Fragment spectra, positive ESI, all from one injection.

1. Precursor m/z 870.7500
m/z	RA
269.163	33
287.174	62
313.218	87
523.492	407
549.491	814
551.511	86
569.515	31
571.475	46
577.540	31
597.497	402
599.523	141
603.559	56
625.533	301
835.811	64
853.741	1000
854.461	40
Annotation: Tentative composition C55H100NO6+. Observed at 3975 s.

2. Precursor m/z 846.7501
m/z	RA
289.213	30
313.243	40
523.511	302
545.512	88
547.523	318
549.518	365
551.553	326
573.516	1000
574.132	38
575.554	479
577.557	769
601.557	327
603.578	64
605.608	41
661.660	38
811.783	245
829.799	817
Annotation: Assigned ions: 551.553 C40H71+, 545.512 C33H69O5+. Tentative composition C53H100NO6+. Observed at 4015 s.

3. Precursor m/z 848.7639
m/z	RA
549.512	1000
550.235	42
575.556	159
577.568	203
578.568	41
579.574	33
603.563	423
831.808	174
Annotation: The ion is C53H102NO6+. This scan alone may not settle the call. Observed at 4036 s.

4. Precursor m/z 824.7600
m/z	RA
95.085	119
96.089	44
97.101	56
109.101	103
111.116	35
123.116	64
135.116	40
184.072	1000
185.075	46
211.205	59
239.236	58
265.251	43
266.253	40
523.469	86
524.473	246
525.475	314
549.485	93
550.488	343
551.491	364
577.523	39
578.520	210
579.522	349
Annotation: Fragments with one fitting formula: 123.116 C9H15+, 109.101 C8H13+, 97.101 C7H13+, 95.085 C7H11+. Observed at 4054 s.

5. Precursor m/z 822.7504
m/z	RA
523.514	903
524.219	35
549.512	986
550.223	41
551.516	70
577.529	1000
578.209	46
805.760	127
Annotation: The ion is C51H100NO6+. This scan alone may not settle the call. Observed at 4048 s.

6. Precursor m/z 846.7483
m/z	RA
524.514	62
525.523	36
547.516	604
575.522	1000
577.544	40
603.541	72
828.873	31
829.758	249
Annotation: C53H100NO6+; most likely C53H96O6 as [M+NH4]+. No structure assigned. Likely class: Glycerolipids. This scan alone may not settle the call. Estimated probability 0.84. Observed at 3955 s.

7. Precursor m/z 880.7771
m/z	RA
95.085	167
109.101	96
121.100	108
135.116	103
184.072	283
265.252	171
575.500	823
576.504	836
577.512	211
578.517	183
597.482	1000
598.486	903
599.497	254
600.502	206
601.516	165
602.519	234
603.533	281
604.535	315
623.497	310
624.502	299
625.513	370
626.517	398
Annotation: Fragments with one fitting formula: 135.116 C10H15+, 121.100 C9H13+, 109.101 C8H13+, 95.085 C7H11+. Observed at 4062 s.

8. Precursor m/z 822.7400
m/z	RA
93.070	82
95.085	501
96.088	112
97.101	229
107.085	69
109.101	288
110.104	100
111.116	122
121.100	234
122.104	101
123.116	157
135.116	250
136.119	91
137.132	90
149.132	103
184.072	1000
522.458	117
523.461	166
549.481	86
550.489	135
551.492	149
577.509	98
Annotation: Fragments with one fitting formula: 135.116 C10H15+, 121.100 C9H13+, 109.101 C8H13+, 97.101 C7H13+, 95.085 C7H11+. Observed at 3961 s.

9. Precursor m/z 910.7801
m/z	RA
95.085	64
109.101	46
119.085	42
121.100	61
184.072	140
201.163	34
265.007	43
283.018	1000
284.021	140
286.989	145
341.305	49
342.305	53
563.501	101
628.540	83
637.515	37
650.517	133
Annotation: Tentative composition C58H104NO6+. Some main peaks are unassigned, so the spectrum may be mixed. Observed at 3998 s.

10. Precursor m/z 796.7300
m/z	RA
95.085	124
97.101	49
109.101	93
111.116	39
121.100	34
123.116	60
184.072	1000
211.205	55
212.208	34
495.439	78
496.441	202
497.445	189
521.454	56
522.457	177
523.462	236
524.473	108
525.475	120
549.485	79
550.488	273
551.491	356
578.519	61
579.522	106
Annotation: Fragments with one fitting formula: 123.116 C9H15+, 109.101 C8H13+, 95.085 C7H11+. Observed at 3966 s.

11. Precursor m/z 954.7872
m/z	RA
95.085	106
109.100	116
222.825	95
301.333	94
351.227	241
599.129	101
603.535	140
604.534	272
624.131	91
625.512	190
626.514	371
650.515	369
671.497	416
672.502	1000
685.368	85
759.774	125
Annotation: Fragments with one fitting formula: 109.100 C8H13+, 95.085 C7H11+. Observed at 4018 s.

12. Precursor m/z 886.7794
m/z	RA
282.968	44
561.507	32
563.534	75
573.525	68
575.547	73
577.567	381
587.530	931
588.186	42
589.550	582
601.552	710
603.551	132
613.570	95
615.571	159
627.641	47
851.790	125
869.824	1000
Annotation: Tentative composition C56H104NO6+. This scan alone may not settle the call. Observed at 4026 s.

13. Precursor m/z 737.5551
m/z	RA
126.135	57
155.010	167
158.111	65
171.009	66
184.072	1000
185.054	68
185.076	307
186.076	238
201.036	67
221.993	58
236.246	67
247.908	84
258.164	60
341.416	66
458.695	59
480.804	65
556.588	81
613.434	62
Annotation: Fragments: 184.072 C5H15NO4P+, 155.010 C3H8O5P+. Likely the lipid SM 37:5;O2 (C42H77N2O6P, [M+H]+). Estimated probability 0.73. Observed at 3936 s.

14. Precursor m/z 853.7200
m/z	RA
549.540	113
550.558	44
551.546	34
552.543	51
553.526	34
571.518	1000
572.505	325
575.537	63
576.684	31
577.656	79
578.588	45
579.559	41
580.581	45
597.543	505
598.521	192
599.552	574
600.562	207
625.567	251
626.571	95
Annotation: The ion is C53H98NaO6+. This scan alone may not settle the call. Observed at 4059 s.

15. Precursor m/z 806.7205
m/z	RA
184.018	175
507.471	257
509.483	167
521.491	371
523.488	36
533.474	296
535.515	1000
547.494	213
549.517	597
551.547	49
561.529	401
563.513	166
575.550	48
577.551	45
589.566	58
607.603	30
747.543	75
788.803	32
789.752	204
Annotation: Tentative composition C50H96NO6+. This scan alone may not settle the call. Observed at 3933 s.

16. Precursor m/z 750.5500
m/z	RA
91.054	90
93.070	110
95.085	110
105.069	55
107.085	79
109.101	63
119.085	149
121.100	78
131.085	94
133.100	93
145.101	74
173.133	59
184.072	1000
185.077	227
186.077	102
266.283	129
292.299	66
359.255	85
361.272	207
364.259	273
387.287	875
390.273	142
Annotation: Fragments with one fitting formula: 133.100 C10H13+, 131.085 C10H11+, 119.085 C9H11+, 95.085 C7H11+, 93.070 C7H9+. Observed at 3940 s.

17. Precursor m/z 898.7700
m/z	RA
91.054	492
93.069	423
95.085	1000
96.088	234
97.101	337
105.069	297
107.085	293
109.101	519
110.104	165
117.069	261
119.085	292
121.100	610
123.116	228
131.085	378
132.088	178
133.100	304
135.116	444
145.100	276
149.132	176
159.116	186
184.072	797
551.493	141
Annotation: Fragments with one fitting formula: 135.116 C10H15+, 121.100 C9H13+, 109.101 C8H13+, 95.085 C7H11+, 91.054 C7H7+. Observed at 3954 s.

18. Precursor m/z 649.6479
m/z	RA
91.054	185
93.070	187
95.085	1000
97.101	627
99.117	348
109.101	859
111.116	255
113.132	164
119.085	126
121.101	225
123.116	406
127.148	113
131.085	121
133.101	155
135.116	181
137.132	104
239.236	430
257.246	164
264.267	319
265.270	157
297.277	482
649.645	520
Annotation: Ranked ion formulas (unconfirmed): C43H85O3+ 0.39. Fragments with one fitting formula: 123.116 C9H15+, 109.101 C8H13+, 99.117 C7H15+, 97.101 C7H13+, 95.085 C7H11+. Observed at 3994 s.

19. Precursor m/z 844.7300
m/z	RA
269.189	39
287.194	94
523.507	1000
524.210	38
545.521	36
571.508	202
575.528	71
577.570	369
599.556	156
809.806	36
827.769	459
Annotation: The ion is C51H99NNaO6+. This ion alone may not settle the call. Observed at 3957 s.

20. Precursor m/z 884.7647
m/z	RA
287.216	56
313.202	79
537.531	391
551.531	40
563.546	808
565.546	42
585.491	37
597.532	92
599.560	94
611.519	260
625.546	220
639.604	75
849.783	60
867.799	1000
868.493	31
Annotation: Tentative composition C56H102NO6+. Observed at 4009 s.

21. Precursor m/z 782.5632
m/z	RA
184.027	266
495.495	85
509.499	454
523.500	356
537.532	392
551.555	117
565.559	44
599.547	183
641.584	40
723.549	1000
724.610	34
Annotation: Tentatively the lipid PC 34:1 (C42H82NO8P, [M+Na]+). This scan alone may not settle the call. Estimated probability 0.50. Observed at 4005 s.

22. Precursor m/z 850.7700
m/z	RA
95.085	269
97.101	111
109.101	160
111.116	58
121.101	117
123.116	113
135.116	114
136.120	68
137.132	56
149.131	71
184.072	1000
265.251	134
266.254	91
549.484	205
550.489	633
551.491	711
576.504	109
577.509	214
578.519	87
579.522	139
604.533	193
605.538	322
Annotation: Fragments with one fitting formula: 135.116 C10H15+, 123.116 C9H15+, 121.101 C9H13+, 109.101 C8H13+, 95.085 C7H11+. Observed at 4041 s.

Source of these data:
Organism or sample type: Homo sapiens
MS platform: LTQ Orbitrap Velos
Preparation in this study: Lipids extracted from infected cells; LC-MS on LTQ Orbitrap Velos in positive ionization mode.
Strain: 2B4
Treatment: mock infection
Time: 48 h post-infection
Material: cells
Method: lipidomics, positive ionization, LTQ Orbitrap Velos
Dose: MOI 5
Study: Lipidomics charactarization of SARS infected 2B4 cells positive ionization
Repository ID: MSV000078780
